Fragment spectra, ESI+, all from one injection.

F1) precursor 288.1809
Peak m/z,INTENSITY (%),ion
59.050,8,C3H7O+
95.086,12,C7H11+
97.065,22,C6H9O+
99.044,12,C5H7O2+
99.081,11,C6H11O+
101.060,26,C5H9O2+
109.065,18,C7H9O+
111.044,15,C6H7O2+
111.081,8,C7H11O+
113.060,13,C6H9O2+
115.076,11,C6H11O2+
121.101,12,C9H13+
123.081,19,
123.117,8,C9H15+
127.076,38,C7H11O2+
137.097,6,C9H13O+
139.112,15,C9H15O+
167.107,19,C10H15O2+
169.086,100,C9H13O3+
170.090,9,
185.118,8,C10H17O3+
227.128,18,C12H19O4+
Annotation?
Likely formula C14H22O5 ([M+NH4]+, ion C14H26NO5+). (p = 0.76). Retention time: 4.2 min.

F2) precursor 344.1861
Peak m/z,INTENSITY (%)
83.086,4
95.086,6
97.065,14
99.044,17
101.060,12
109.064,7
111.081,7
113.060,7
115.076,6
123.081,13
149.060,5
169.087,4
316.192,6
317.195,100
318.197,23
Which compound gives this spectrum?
Composition C20H26NO4+; not identified further. A better scan would help confirm this. Some main peaks are unassigned, so the spectrum may be mixed. Retention time: 4.2 min.

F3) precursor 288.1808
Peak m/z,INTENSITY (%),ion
95.086,12,C7H11+
97.065,21,C6H9O+
99.044,9,C5H7O2+
101.060,29,C5H9O2+
109.065,16,C7H9O+
111.044,15,C6H7O2+
111.081,7,C7H11O+
113.060,10,C6H9O2+
121.101,8,C9H13+
123.081,21,
123.117,6,C9H15+
127.076,33,C7H11O2+
139.112,17,C9H15O+
141.091,6,C8H13O2+
167.107,21,C10H15O2+
169.086,100,C9H13O3+
170.089,6,
185.117,7,C10H17O3+
227.128,21,C12H19O4+
231.102,25,
237.114,6,
259.097,6,
What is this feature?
Likely formula C14H22O5 ([M+NH4]+, ion C14H26NO5+). (p = 0.76). Retention time: 4.2 min.

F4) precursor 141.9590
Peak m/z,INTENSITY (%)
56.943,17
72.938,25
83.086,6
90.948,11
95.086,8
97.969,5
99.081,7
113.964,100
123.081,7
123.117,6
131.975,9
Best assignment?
Probably not a sample metabolite as such: iron adduct ion, FeC3H4NO2+. (p = 0.97). Retention time: 4.2 min.

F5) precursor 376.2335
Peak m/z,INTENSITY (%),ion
55.055,13,C4H7+
57.034,19,C3H5O+
69.070,17,C5H9+
83.086,14,C6H11+
93.070,14,C7H9+
95.086,30,C7H11+
97.065,79,C6H9O+
99.044,73,C5H7O2+
99.081,19,C6H11O+
101.060,38,C5H9O2+
107.086,21,C8H11+
109.065,21,C7H9O+
111.081,33,C7H11O+
113.060,100,C6H9O2+
115.075,27,C6H11O2+
121.101,27,C9H13+
123.081,49,
137.097,23,C9H13O+
157.086,19,C8H13O3+
169.086,20,C9H13O3+
260.130,17,C15H18NO3+
275.128,14,
Identity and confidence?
Tentative composition C18H34NO7+. (p = 0.65). Retention time: 4.2 min.

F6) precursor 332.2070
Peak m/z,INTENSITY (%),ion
95.086,16,C7H11+
97.065,26,C6H9O+
99.044,8,C5H7O2+
101.060,11,C5H9O2+
105.034,4,C7H5O+
109.065,5,C7H9O+
109.101,7,C8H13+
113.060,4,C6H9O2+
123.081,13,
149.060,100,C9H9O2+
150.063,6,
169.086,8,C9H13O3+
Annotation?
Likely formula C16H26O6 ([M+NH4]+, ion C16H30NO6+). A better scan would help confirm this. (p = 0.82). Retention time: 4.2 min.

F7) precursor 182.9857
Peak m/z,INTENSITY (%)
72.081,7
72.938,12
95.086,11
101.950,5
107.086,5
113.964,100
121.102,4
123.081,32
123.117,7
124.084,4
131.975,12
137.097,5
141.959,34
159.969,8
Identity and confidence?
Probably not a sample metabolite as such: iron adduct ion, FeC5H7N2O2+. (p = 0.75). Retention time: 4.2 min.

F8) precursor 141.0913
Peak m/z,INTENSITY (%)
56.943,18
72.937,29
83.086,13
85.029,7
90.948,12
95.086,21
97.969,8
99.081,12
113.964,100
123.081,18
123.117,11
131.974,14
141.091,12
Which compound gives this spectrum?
Likely formula C8H12O2 ([M+H]+, ion C8H13O2+). Some main peaks are unassigned, so the spectrum may be mixed. Retention time: 4.3 min.

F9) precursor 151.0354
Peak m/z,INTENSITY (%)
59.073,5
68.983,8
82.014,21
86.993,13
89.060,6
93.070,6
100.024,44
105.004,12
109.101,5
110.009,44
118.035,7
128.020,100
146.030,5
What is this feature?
Probably not a sample metabolite as such: magnesium adduct ion, MgC5H7N2O2+. (p = 0.79). Retention time: 4.3 min.

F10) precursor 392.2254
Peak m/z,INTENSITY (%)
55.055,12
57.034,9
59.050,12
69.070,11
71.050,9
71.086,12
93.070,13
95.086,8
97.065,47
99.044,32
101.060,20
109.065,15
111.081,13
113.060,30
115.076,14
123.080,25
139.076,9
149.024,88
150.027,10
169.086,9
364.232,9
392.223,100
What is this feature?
Candidate ion formulas, none certain: C22H34NO3S+ 0.89. If right, neutral C22H33NO3S, [M+H]+. If C22H34NO3S+: peaks explained: 364.232 C21H34NO2S+, 169.086 C9H13O3+, 149.024 C8H5O3+, 139.076 C8H11O2+, 115.076 C6H11O2+, 113.060 C6H9O2+, 111.081 C7H11O+, 109.065 C7H9O+, 101.060 C5H9O2+, 99.044 C5H7O2+, 97.065 C6H9O+, 95.086 C7H11+, 93.070 C7H9+, 71.086 C5H11+, 71.050 C4H7O+, 69.070 C5H9+, 59.050 C3H7O+, 57.034 C3H5O+, 55.055 C4H7+. Retention time: 4.4 min.

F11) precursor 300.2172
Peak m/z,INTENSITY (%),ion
89.060,10,
95.086,9,C7H11+
97.065,13,C6H9O+
99.044,7,C5H7O2+
99.081,7,C6H11O+
111.044,9,C6H7O2+
121.101,10,C9H13+
123.081,100,
177.128,10,
179.106,8,
207.101,13,
219.140,11,
223.133,20,C13H19O3+
265.144,15,
Which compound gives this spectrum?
Tentative composition C16H30NO4+. (p = 0.85). Retention time: 4.4 min.

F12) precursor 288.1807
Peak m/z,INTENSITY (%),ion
59.050,7,C3H7O+
67.055,7,C5H7+
95.086,19,C7H11+
97.065,17,C6H9O+
99.044,10,C5H7O2+
101.060,30,C5H9O2+
109.065,13,C7H9O+
109.101,8,C8H13+
111.044,9,C6H7O2+
121.101,12,C9H13+
123.081,20,
127.076,40,C7H11O2+
139.112,18,C9H15O+
167.107,19,C10H15O2+
169.086,100,C9H13O3+
185.118,9,C10H17O3+
193.086,7,C11H13O3+
219.102,9,
227.129,12,C12H19O4+
247.096,15,
261.149,8,
262.151,8,
What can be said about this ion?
Likely formula C14H22O5 ([M+NH4]+, ion C14H26NO5+). (p = 0.76). Retention time: 4.4 min.

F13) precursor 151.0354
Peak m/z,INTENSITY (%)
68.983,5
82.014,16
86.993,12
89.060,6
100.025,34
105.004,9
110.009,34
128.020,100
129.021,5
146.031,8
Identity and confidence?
Probably not a sample metabolite as such: magnesium adduct ion, MgC5H7N2O2+. (p = 0.79). Retention time: 4.4 min.

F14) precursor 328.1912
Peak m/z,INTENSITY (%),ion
95.086,5,C7H11+
123.042,7,
123.081,7,
231.033,5,
243.139,8,C16H19O2+
300.196,92,C19H26NO2+
311.919,5,
328.191,100,C20H26NO3+ precursor
Best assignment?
Composition C20H26NO3+; not identified further. A better scan would help confirm this. (p = 0.97). Retention time: 4.5 min.

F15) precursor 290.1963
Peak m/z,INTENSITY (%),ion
59.050,12,C3H7O+
85.065,25,C5H9O+
93.070,10,C7H9+
95.086,18,C7H11+
97.065,25,C6H9O+
98.073,11,
99.044,12,C5H7O2+
99.081,11,C6H11O+
101.060,47,C5H9O2+
109.065,19,C7H9O+
111.044,13,C6H7O2+
113.060,9,C6H9O2+
113.096,10,C7H13O+
115.075,8,C6H11O2+
121.101,39,C9H13+
123.081,17,
127.076,35,C7H11O2+
137.096,9,C9H13O+
139.112,25,C9H15O+
167.107,21,
169.086,100,
227.129,20,C12H19O4+
Annotation?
Likely formula C14H24O5 ([M+NH4]+, ion C14H28NO5+). (p = 0.88). Retention time: 4.5 min.

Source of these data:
Source: Homo sapiens
Acquired on: Q Exactive
Method: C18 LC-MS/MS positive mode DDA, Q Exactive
Treatment: peroxymonosulfate bleaching
Material: tooth crown (enamel and dentin)
Data set: phase 3 300 human teeth samples
Tags: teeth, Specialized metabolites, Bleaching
